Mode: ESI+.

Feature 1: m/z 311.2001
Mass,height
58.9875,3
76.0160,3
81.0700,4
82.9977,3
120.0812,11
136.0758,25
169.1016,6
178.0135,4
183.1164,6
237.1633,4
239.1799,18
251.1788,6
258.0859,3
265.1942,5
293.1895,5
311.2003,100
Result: Precursor loses H2O to 293.1895, CH2O2 to 265.1942, C2H4O2 to 251.1788. Fragments with one fitting formula: 169.1016 C13H13+, 120.0812 C8H10N+, 81.0700 C6H9+. Possible markers: 120.0812 (phenylalanine immonium). No formula scored well. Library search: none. RT 180 s.

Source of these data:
Species: Rattus
Instrument: Q Exactive
Preparation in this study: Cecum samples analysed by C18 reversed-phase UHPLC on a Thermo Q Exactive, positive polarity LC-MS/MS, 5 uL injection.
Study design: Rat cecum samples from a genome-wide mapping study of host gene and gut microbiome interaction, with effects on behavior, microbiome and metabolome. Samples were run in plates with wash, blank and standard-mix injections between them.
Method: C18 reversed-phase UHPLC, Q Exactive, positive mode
Material: cecum
Title: SEED - Rat Cecum
